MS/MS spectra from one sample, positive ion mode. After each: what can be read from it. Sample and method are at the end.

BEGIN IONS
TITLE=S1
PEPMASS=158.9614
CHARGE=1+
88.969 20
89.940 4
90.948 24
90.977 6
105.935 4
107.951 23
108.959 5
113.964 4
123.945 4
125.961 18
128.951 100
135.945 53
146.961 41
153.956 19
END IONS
Reads as inorganic or metal-containing ion. Eluted at 31 s.

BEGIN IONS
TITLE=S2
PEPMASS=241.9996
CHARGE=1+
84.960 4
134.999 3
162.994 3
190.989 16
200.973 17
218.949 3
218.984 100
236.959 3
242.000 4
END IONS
Reads as inorganic or metal-containing ion. Eluted at 39 s.

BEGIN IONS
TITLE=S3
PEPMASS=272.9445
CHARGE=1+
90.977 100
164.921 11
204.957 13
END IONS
Reads as inorganic or metal-containing ion. Eluted at 40 s.

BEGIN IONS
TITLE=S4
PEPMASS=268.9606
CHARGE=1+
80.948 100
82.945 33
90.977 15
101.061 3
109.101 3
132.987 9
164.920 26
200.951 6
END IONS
Reads as inorganic or metal-containing ion. Eluted at 41 s.

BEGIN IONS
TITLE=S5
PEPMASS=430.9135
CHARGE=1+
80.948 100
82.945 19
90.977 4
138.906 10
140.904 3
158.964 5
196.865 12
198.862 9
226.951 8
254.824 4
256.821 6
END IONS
Reads as inorganic or metal-containing ion. Eluted at 42 s.

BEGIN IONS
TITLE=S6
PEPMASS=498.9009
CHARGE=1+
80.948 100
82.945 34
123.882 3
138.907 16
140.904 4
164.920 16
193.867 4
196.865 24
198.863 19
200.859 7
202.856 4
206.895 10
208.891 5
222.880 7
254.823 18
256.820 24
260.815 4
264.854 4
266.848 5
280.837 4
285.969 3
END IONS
Reads as inorganic or metal-containing ion. Eluted at 42 s.

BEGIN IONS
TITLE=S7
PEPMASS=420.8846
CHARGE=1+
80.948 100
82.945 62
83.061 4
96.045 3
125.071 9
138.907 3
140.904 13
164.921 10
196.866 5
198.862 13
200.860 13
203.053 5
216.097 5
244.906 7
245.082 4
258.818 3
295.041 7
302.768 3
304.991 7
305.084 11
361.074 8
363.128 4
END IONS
Reads as inorganic or metal-containing ion. Eluted at 44 s.

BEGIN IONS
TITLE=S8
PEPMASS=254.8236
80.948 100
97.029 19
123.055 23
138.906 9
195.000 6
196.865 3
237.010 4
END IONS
Reads as salt cluster ion (Cl4Na5+). Eluted at 44 s.

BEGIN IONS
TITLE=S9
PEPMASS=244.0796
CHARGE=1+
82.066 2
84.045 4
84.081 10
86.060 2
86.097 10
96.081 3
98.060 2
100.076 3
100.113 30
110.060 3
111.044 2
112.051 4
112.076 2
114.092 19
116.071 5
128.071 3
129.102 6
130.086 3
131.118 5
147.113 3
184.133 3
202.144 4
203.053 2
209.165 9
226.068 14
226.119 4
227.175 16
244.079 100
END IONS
Best ion formula, uncertain: C8H15NNaO6+. This scan alone may not settle the call. Eluted at 45 s.
Assigned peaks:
  m/z 244.079 C8H15NNaO6+ (precursor)
  m/z 226.068 C8H13NNaO5+ loss of H2O
  m/z 203.053 C6H12NaO6+ loss of C2H3N
  m/z 130.086 C6H12NO2+
  m/z 128.071 C6H10NO2+
  m/z 116.071 C5H10NO2+
  m/z 114.092 C6H12NO+
  m/z 112.076 C6H10NO+
  m/z 111.044 C6H7O2+
  m/z 110.060 C6H8NO+
  m/z 100.076 C5H10NO+
  m/z 98.060 C5H8NO+
  m/z 96.081 C6H10N+
  m/z 86.097 C5H12N+
  m/z 86.060 C4H8NO+
  m/z 84.081 C5H10N+
  m/z 84.045 C4H6NO+
  m/z 82.066 C5H8N+

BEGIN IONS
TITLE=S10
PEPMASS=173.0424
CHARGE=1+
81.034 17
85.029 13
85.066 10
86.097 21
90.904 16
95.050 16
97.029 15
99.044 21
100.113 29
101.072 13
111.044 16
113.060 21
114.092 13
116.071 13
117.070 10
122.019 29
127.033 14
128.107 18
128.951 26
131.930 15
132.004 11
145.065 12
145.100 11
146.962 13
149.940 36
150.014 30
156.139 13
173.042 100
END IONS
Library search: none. Formula: undetermined. Eluted at 46 s.

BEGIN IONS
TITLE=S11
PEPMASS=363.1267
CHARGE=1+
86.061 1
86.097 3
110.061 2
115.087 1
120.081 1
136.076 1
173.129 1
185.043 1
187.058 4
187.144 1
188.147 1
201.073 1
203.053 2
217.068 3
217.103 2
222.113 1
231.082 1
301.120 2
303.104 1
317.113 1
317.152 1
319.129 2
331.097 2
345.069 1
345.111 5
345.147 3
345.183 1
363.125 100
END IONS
Reads as calcium adduct ion (CaC13H27N2O5S+). Eluted at 47 s.

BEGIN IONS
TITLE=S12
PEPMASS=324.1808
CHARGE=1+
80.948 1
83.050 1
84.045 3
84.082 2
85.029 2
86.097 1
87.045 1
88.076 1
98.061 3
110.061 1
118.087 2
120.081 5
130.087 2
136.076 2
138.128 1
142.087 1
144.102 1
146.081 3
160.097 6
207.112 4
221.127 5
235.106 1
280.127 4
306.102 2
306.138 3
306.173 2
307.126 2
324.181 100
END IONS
Best ion formula, uncertain: C17H26NO5+. This scan alone may not settle the call. Eluted at 49 s.
Assigned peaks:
  m/z 324.181 C17H26NO5+ (precursor)
  m/z 160.097 C7H14NO3+
  m/z 146.081 C6H12NO3+
  m/z 144.102 C7H14NO2+
  m/z 142.087 C7H12NO2+
  m/z 138.128 C9H16N+
  m/z 136.076 C8H10NO+
  m/z 130.087 C6H12NO2+
  m/z 120.081 C8H10N+
  m/z 118.087 C5H12NO2+
  m/z 110.061 C6H8NO+
  m/z 98.061 C5H8NO+
  m/z 88.076 C4H10NO+
  m/z 87.045 C4H7O2+
  m/z 86.097 C5H12N+
  m/z 85.029 C4H5O2+
  m/z 84.082 C5H10N+
  m/z 84.045 C4H6NO+
  m/z 83.050 C5H7O+

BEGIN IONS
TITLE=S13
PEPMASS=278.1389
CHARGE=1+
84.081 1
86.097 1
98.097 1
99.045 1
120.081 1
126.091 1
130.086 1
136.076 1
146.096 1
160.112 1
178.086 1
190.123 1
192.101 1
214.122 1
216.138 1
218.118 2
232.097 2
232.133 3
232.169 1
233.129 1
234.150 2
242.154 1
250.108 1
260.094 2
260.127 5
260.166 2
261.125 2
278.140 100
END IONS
C15H20NO4+; most likely C15H19NO4 as [M+H]+. No structure assigned. Eluted at 50 s.
Assigned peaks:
  m/z 278.140 C15H20NO4+ (precursor)
  m/z 250.108 C13H16NO4+ loss of C2H4
  m/z 234.150 C14H20NO2+ loss of CO2
  m/z 232.133 C14H18NO2+ loss of CH2O2
  m/z 232.097 C13H14NO3+ loss of C2H6O
  m/z 218.118 C13H16NO2+ loss of C2H4O2
  m/z 216.138 C14H18NO+ loss of CH2O3
  m/z 214.122 C14H16NO+ loss of CH2O2 + H2O
  m/z 190.123 C12H16NO+ loss of C3H4O3
  m/z 178.086 C10H12NO2+
  m/z 160.112 C11H14N+
  m/z 146.096 C10H12N+
  m/z 136.076 C8H10NO+
  m/z 130.086 C6H12NO2+
  m/z 126.091 C7H12NO+
  m/z 120.081 C8H10N+
  m/z 99.045 C5H7O2+
  m/z 98.097 C6H12N+
  m/z 86.097 C5H12N+
  m/z 84.081 C5H10N+

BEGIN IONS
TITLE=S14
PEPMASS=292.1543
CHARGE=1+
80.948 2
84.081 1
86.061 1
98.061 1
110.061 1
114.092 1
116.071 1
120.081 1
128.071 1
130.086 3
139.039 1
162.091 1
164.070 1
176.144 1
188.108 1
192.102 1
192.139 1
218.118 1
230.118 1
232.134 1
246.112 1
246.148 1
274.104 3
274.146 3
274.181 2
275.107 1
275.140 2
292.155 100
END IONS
C16H22NO4+; most likely C16H21NO4 as [M+H]+. No structure assigned. Eluted at 50 s.
Assigned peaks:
  m/z 292.155 C16H22NO4+ (precursor)
  m/z 246.112 C14H16NO3+ loss of C2H6O
  m/z 232.134 C14H18NO2+ loss of C2H4O2
  m/z 230.118 C14H16NO2+ loss of C2H6O2
  m/z 218.118 C13H16NO2+ loss of C3H6O2
  m/z 192.139 C12H18NO+
  m/z 192.102 C11H14NO2+
  m/z 188.108 C12H14NO+
  m/z 176.144 C12H18N+
  m/z 164.070 C9H10NO2+
  m/z 162.091 C10H12NO+
  m/z 139.039 C7H7O3+
  m/z 130.086 C6H12NO2+
  m/z 128.071 C6H10NO2+
  m/z 120.081 C8H10N+
  m/z 116.071 C5H10NO2+
  m/z 114.092 C6H12NO+
  m/z 110.061 C6H8NO+
  m/z 98.061 C5H8NO+
  m/z 86.061 C4H8NO+
  m/z 84.081 C5H10N+

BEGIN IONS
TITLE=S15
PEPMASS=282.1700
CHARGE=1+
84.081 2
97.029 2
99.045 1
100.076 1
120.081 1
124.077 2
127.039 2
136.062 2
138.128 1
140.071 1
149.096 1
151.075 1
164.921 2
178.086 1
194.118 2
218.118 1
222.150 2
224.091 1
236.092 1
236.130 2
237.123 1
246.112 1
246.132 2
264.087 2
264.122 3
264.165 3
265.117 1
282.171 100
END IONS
C15H24NO4+; most likely C15H23NO4 as [M+H]+. No structure assigned. Eluted at 51 s.
Assigned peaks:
  m/z 282.171 C15H24NO4+ (precursor)
  m/z 236.130 C13H18NO3+ loss of C2H6O
  m/z 224.091 C11H14NO4+ loss of C4H10
  m/z 222.150 C13H20NO2+ loss of C2H4O2
  m/z 218.118 C13H16NO2+ loss of C2H8O2
  m/z 194.118 C11H16NO2+ loss of C4H8O2
  m/z 178.086 C10H12NO2+
  m/z 151.075 C9H11O2+
  m/z 149.096 C10H13O+
  m/z 140.071 C7H10NO2+
  m/z 138.128 C9H16N+
  m/z 127.039 C6H7O3+
  m/z 124.077 C7H10NO+
  m/z 120.081 C8H10N+
  m/z 100.076 C5H10NO+
  m/z 99.045 C5H7O2+
  m/z 97.029 C5H5O2+
  m/z 84.081 C5H10N+
Chance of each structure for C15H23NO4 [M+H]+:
  CC1CCC2CC(=O)N(C)C3OC4(C)CCC1C23OO4 0.04
  CCCC(=NOCC)C1=C(C(=O)OC)C(C)(C)CC1=O 0.04
  11-azaartemisinin, CC1CCC2C(C)C(O)=NC3OC4(C)CCC1C32OO4 0.03
  none of these 0.89

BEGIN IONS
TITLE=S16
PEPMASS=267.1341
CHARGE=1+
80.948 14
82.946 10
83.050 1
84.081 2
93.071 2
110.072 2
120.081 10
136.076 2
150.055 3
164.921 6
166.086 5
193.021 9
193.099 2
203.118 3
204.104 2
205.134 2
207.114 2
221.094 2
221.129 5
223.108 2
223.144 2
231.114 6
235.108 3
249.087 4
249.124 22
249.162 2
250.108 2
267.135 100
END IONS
C13H19N2O4+; most likely C13H18N2O4 as [M+H]+. No structure assigned. Eluted at 51 s.
Assigned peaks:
  m/z 267.135 C13H19N2O4+ (precursor)
  m/z 250.108 C13H16NO4+ loss of NH3
  m/z 249.124 C13H17N2O3+ loss of H2O
  m/z 235.108 C12H15N2O3+ loss of CH4O
  m/z 231.114 C13H15N2O2+ loss of 2 H2O
  m/z 223.144 C12H19N2O2+ loss of CO2
  m/z 223.108 C11H15N2O3+ loss of C2H4O
  m/z 221.129 C12H17N2O2+ loss of CH2O2
  m/z 207.114 C11H15N2O2+ loss of C2H4O2
  m/z 205.134 C12H17N2O+ loss of CH2O3
  m/z 203.118 C12H15N2O+ loss of CH2O2 + H2O
  m/z 166.086 C9H12NO2+
  m/z 150.055 C8H8NO2+
  m/z 136.076 C8H10NO+
  m/z 120.081 C8H10N+
  m/z 93.071 C7H9+
  m/z 84.081 C5H10N+
  m/z 83.050 C5H7O+

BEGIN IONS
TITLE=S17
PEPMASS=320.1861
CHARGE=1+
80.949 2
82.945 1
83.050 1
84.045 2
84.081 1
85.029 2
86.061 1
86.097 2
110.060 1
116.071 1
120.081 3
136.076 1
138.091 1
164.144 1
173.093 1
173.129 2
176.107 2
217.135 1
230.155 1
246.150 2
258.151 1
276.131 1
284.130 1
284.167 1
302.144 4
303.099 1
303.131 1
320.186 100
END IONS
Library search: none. Formula: undetermined. Precursor loses 2 H2O to 284.167. Small ions: 173.129 C8H17N2O2+, 164.144 C11H18N+, 138.091 C8H12NO+, 136.076 C8H10NO+, 120.081 C8H10N+, 116.071 C5H10NO2+, 110.060 C6H8NO+, 86.097 C5H12N+, 86.061 C4H8NO+, 85.029 C4H5O2+, 84.081 C5H10N+, 84.045 C4H6NO+, 83.050 C5H7O+. Often a marker: 136.076 (tyrosine immonium), 120.081 (phenylalanine immonium), 86.097 (leucine or isoleucine immonium); isomers are possible. Eluted at 52 s.

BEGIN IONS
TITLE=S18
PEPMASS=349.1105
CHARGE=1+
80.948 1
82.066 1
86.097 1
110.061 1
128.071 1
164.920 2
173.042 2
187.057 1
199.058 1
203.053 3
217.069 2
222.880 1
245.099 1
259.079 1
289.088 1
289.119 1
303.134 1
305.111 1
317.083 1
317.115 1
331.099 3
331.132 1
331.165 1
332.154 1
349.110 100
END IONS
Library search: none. Formula: undetermined. Precursor loses C5H8O4 to 217.069, C6H10O4 to 203.053, C6H10O5 to 187.057. Small ions: 128.071 C6H10NO2+, 110.061 C6H8NO+, 86.097 C5H12N+, 82.066 C5H8N+. Often a marker: 86.097 (leucine or isoleucine immonium); isomers are possible. Eluted at 53 s.

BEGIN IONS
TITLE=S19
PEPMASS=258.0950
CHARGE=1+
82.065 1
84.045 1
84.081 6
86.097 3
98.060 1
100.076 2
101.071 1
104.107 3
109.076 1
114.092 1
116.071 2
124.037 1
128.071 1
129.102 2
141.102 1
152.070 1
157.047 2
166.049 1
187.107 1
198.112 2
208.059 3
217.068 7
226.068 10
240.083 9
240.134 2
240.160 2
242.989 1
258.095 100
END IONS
Best ion formula, uncertain: C9H17NNaO6+. This scan alone may not settle the call. Eluted at 54 s.
Assigned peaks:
  m/z 258.095 C9H17NNaO6+ (precursor)
  m/z 226.068 C8H13NNaO5+ loss of CH4O
  m/z 217.068 C7H14NaO6+ loss of C2H3N
  m/z 166.049 C6H9NNaO3+ loss of C3H8O3
  m/z 157.047 C5H10NaO4+
  m/z 152.070 C8H10NO2+
  m/z 128.071 C6H10NO2+
  m/z 124.037 C4H7NNaO2+
  m/z 116.071 C5H10NO2+
  m/z 114.092 C6H12NO+
  m/z 104.107 C5H14NO+
  m/z 100.076 C5H10NO+
  m/z 98.060 C5H8NO+
  m/z 86.097 C5H12N+
  m/z 84.081 C5H10N+
  m/z 84.045 C4H6NO+
  m/z 82.065 C5H8N+
Chance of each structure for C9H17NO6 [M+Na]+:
  Methyl 2-acetamido-2-deoxy-glucopyranoside, COC1OC(CO)C(O)C(O)C1NC(C)=O 0.09
  COC1C(O)C(CO)OC(O)C1NC(C)=O 0.03
  none of these 0.88

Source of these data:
Source given for the study: environmental samples
Instrument: Q Exactive
Preparation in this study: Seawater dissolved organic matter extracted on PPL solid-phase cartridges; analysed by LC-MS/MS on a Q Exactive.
Study design: Coastal seawater dissolved organic matter extracted by solid phase (PPL) from Hawaii sites was profiled by non-targeted LC-MS/MS. Samples come from two surveys (SMART and MBHUI) with blanks and QC runs.
Sample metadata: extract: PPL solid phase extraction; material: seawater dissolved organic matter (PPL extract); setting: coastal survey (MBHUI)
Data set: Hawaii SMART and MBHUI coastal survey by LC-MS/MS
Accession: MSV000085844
